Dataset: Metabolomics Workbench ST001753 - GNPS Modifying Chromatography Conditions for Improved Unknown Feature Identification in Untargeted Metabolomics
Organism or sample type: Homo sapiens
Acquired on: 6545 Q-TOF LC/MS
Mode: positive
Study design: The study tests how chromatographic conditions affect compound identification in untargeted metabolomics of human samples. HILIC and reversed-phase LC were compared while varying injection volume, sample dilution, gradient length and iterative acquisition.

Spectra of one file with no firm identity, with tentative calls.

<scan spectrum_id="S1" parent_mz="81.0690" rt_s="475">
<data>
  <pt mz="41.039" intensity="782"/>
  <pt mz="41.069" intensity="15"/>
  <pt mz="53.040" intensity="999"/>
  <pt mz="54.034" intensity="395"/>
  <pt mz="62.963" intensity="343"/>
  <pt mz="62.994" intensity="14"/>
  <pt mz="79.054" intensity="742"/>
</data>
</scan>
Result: The ion at 41.039 would be the monomer if this is a proton-bound dimer. By mass alone: 79.054 C6H7+, 41.039 C3H5+.

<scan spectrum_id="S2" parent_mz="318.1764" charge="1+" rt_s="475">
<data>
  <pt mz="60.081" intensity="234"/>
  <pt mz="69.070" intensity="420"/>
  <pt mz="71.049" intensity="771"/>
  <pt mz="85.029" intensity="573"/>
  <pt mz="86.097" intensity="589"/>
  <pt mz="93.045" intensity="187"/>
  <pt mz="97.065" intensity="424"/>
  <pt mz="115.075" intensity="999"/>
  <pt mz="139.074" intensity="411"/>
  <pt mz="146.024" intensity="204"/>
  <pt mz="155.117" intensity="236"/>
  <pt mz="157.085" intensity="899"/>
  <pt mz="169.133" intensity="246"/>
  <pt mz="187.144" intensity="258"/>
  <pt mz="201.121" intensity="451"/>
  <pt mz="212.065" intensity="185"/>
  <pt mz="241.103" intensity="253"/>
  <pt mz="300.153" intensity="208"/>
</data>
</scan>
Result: By mass alone: 97.065 C6H9O+, 86.097 C5H12N+, 85.029 C4H5O2+, 69.070 C5H9+, 60.081 C3H10N+. Commonly read as 86.097 (leucine or isoleucine immonium), 85.029 (the acylcarnitine marker), though other structures fit.

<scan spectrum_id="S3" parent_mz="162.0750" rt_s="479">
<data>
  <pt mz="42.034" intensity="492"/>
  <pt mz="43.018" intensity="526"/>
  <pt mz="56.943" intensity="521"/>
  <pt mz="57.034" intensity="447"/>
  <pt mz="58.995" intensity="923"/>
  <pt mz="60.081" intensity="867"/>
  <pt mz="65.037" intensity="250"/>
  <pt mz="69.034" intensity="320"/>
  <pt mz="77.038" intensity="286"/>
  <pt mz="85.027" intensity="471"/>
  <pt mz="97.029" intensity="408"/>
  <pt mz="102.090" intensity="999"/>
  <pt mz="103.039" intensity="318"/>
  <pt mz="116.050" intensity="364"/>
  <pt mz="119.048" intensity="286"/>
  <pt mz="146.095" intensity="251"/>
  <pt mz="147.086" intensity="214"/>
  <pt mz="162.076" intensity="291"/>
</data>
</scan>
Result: By mass alone: 103.039 C4H7O3+, 69.034 C4H5O+, 60.081 C3H10N+, 57.034 C3H5O+, 43.018 C2H3O+, 42.034 C2H4N+.

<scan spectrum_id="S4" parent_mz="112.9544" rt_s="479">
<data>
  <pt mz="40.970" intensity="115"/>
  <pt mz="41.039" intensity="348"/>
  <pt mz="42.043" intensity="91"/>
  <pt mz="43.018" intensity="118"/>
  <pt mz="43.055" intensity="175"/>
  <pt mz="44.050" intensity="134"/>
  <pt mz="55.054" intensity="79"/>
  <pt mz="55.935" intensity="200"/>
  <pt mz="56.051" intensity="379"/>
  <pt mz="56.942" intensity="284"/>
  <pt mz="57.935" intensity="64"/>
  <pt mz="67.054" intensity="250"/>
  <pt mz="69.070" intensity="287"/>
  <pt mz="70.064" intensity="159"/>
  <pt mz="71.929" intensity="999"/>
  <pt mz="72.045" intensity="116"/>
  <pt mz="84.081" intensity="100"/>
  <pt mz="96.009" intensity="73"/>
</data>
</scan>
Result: No confident match or formula.

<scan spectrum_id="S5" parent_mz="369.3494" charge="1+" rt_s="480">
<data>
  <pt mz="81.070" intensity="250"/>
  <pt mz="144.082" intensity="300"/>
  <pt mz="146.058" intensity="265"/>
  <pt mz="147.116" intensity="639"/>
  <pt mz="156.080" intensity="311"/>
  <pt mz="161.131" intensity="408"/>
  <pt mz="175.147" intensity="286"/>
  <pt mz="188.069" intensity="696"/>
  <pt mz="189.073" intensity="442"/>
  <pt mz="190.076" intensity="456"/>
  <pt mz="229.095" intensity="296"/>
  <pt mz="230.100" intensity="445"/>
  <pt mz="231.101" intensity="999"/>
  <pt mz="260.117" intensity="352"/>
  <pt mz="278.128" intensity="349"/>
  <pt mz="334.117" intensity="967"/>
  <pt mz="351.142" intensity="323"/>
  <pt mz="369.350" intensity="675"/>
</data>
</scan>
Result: By mass alone: 147.116 C11H15+, 81.070 C6H9+.

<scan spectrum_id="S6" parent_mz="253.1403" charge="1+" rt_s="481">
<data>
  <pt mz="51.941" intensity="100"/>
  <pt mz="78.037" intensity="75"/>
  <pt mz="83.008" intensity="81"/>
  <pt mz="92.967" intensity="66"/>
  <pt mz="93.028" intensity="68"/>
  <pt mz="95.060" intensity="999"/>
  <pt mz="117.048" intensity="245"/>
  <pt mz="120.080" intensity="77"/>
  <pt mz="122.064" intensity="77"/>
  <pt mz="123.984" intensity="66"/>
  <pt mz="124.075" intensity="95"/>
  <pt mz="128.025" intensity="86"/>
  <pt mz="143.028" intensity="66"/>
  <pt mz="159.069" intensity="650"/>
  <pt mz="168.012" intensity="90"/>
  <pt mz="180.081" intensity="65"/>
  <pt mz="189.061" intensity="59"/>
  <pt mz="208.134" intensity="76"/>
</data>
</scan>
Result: By mass alone: 95.060 C5H7N2+.

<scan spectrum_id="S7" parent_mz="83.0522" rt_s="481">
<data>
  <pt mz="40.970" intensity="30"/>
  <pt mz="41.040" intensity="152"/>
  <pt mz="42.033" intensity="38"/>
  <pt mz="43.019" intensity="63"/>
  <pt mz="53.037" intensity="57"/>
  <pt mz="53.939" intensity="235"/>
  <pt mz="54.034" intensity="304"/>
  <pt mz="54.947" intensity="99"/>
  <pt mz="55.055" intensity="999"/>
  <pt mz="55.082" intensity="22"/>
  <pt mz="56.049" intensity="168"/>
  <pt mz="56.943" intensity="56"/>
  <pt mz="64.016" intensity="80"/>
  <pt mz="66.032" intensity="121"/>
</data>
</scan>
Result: No confident match or formula.

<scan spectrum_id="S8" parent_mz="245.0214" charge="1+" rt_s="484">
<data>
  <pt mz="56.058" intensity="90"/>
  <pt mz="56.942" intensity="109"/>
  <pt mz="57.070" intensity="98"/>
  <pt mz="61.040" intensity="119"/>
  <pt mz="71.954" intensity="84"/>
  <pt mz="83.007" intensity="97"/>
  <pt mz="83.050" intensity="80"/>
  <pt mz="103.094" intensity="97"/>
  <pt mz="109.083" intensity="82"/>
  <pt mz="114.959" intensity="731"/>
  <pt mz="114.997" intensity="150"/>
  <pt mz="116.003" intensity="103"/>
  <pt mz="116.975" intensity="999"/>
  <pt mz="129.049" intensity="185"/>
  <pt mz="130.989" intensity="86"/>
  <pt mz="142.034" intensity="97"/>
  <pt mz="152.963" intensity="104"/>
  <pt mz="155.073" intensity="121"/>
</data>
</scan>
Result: No annotation.

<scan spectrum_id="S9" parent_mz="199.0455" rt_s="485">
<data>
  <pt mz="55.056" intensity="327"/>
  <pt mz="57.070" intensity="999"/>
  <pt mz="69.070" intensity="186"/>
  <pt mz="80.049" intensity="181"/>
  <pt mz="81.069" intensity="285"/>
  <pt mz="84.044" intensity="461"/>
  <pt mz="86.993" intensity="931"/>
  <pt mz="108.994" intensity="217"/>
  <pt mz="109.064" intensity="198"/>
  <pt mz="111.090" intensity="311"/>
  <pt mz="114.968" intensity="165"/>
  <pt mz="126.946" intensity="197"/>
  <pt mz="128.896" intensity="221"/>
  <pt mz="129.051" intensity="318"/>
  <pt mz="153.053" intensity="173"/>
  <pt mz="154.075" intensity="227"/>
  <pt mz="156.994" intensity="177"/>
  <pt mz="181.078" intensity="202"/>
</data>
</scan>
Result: By mass alone: 84.044 C4H6NO+. Commonly read as 84.044 (glutamate or glutamine fragment), though other structures fit.

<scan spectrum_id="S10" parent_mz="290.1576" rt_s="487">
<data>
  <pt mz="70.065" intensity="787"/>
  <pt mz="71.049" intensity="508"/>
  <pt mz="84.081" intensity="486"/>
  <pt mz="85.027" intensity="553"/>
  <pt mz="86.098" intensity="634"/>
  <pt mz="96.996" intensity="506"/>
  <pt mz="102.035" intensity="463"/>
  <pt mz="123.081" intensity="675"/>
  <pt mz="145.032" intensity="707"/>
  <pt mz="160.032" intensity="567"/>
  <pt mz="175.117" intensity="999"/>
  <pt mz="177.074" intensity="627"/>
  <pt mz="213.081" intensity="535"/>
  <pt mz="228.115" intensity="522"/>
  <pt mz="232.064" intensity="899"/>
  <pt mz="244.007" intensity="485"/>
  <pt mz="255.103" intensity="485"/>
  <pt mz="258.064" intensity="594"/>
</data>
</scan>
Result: Ion formula probably C13H24NO6+. The call may need more than this one scan. Much of the strong signal is not assigned to this ion.

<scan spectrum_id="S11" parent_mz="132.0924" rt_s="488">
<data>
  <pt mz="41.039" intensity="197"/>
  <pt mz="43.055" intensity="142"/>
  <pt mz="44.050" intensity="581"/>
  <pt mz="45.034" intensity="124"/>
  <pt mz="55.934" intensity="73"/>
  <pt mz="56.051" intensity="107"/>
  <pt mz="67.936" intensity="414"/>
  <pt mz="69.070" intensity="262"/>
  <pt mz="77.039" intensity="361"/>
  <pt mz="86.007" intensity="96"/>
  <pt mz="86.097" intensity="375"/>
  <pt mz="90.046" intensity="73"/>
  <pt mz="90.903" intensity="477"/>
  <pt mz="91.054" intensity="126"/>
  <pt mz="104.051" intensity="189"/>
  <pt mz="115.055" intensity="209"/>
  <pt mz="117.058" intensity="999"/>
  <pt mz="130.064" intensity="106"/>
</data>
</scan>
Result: By mass alone: 91.054 C7H7+, 77.039 C6H5+, 69.070 C5H9+.

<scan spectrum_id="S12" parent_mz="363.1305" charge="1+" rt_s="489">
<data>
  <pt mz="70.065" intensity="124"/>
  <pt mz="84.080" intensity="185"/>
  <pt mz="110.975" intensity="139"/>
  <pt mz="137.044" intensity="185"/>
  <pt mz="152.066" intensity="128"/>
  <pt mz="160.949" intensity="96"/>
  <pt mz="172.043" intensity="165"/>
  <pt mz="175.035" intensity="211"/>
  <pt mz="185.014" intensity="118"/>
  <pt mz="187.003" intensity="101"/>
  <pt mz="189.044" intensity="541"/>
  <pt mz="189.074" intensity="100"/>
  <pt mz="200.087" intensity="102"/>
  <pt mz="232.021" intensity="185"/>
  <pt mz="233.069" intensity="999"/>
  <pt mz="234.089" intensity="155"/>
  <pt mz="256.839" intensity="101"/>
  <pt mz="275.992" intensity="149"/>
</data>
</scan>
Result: Precursor loses C5H7NO3 to 234.089. By mass alone: 84.080 C5H10N+, 70.065 C4H8N+. Commonly read as 84.080 (lysine or pipecolate immonium), though other structures fit. Ranked ion formulas (unconfirmed): C16H19N4O6+ (score 0.47, explains 72%).

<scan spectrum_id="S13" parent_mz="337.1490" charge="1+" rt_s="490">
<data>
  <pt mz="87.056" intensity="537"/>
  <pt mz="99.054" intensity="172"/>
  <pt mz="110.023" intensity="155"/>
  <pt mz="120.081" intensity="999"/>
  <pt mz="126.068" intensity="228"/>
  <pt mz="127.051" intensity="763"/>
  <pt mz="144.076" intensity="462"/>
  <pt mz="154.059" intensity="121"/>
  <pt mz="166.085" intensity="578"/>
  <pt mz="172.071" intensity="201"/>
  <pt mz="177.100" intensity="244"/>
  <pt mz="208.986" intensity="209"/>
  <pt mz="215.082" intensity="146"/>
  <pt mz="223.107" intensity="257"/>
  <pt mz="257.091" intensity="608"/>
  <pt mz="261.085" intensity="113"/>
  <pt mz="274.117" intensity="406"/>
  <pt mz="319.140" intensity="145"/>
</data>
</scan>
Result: Likely Asn-Gly-Phe, NC(=O)CC(N)C(=O)NCC(=O)NC(Cc1ccccc1)C(=O)O or a close isomer (C15H20N4O5, [M+H]+). Likely class: Polypeptides. (p = 0.73).
Ranked candidates for C15H20N4O5 [M+H]+: Asn-Gly-Phe, NC(=O)CC(N)C(=O)NCC(=O)NC(Cc1ccccc1)C(=O)O: 0.73 | something else: 0.27
Peak assignments: 87.056 C3H7N2O+ | 99.054 C4H7N2O+ | 110.023 C5H4NO2+ | 120.081 C8H10N+ | 127.051 C5H7N2O2+ | 144.076 C5H10N3O2+ | 166.085 C9H12NO2+ | 172.071 C6H10N3O3+ | 215.082 C12H11N2O2+ | 223.107 C11H15N2O3+ | 257.091 C14H13N2O3+ | 261.085 C13H13N2O4+ | 274.117 C14H16N3O3+ | 319.140 C15H19N4O4+

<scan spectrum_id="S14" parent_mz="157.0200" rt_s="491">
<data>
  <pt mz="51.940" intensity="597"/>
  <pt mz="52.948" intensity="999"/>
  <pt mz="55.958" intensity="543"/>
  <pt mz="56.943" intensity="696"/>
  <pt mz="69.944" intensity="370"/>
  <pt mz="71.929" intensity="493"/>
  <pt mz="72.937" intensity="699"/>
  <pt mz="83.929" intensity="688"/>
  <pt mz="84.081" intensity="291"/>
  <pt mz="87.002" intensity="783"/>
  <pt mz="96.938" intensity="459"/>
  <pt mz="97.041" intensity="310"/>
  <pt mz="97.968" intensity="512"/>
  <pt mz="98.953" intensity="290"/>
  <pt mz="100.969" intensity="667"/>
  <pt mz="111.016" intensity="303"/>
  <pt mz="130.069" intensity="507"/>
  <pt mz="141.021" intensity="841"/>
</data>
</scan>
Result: No annotation.

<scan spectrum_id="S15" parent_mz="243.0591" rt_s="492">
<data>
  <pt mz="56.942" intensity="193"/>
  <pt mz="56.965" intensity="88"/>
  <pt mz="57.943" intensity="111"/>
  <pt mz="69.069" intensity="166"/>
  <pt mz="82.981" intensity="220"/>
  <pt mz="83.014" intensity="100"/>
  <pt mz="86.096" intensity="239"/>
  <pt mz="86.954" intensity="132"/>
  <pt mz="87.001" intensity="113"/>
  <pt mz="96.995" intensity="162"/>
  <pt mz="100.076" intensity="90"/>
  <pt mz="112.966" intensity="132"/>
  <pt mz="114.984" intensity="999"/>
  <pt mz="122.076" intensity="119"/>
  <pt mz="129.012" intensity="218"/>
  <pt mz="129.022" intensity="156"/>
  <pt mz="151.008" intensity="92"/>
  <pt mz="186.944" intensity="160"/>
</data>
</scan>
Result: By mass alone: 83.014 C4H3O2+.
